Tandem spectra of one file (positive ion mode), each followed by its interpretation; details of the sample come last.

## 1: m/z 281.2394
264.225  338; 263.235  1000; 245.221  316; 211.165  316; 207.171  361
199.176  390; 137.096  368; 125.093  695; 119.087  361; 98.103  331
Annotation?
No confident match or formula. Eluted at 6.3 min.

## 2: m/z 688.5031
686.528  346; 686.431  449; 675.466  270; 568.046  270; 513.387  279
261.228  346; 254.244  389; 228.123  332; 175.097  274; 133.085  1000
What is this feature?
Unknown. Eluted at 6.6 min.

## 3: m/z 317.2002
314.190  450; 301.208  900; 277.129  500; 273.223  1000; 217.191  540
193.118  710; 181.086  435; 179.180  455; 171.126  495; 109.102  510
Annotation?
By mass alone: 109.102 C8H13+. Eluted at 6.1 min.

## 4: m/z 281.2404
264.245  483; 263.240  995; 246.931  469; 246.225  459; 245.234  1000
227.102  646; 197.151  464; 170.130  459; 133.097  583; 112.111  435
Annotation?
Unknown. Eluted at 6.1 min.

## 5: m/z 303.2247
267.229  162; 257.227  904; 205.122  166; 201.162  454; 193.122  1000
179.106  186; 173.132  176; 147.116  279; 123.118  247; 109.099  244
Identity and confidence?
No confident match or formula. Eluted at 6.2 min.

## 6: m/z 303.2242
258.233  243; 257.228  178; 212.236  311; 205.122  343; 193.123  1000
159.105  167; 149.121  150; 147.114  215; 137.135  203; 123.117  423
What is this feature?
Candidate ion formulas, none certain: C15H31N2O4+ (63% of fragment height). Top candidate: [M+H]+ of C15H30N2O4. Assuming C15H31N2O4+: fragment formulas: 212.236 C14H30N+, 193.123 C12H17O2+, 147.114 C6H15N2O2+, 123.117 C9H15+. Eluted at 6.2 min.

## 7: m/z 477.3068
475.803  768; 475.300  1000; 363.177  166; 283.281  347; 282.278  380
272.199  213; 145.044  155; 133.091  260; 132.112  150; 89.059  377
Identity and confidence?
By mass alone: 132.112 C5H14N3O+, 89.059 C4H9O2+. Eluted at 6.8 min.

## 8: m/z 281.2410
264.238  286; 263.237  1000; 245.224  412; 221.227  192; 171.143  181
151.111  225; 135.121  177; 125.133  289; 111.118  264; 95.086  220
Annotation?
Unknown. Eluted at 6.3 min.

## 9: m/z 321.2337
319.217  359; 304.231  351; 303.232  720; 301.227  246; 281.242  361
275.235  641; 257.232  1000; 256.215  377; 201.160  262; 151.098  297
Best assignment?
Best ion formula, uncertain: C20H31O3+. The selected precursor is its M+2 isotope peak. Eluted at 6.2 min.

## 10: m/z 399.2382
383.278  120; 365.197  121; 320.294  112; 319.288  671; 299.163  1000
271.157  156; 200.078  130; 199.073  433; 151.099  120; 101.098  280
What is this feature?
Best ion formula, uncertain: C18H39O7S+. This scan alone may not settle the call. Much of the strong signal is not assigned to this ion. Eluted at 6.2 min.

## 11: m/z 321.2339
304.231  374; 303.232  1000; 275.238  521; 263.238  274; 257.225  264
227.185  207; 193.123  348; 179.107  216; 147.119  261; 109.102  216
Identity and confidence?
Best ion formula, uncertain: C20H31O3+. The selected precursor is its M+2 isotope peak. Eluted at 6.3 min.

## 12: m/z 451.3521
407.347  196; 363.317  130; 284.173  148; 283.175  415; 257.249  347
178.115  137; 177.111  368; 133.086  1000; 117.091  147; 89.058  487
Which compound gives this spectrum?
Best ion formula, uncertain: C31H47O2+. This spectrum alone may not be enough to confirm it. Eluted at 6.7 min.

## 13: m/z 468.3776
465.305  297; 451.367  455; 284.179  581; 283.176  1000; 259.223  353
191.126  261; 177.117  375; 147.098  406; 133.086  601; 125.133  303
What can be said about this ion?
By mass alone: 125.133 C9H17+. Eluted at 6.6 min.

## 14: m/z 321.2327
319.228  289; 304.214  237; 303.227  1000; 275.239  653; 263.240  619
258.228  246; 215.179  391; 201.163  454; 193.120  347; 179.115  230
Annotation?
Unknown. Eluted at 6.2 min.

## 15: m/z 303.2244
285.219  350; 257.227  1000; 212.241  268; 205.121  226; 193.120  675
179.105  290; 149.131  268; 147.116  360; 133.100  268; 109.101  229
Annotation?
Not annotated. Eluted at 6.2 min.

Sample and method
Sample origin: Homo sapiens
MS platform: maXis
Preparation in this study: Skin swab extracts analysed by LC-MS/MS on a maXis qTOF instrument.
Sample: material: skin swab extract
Dataset: skin swabs
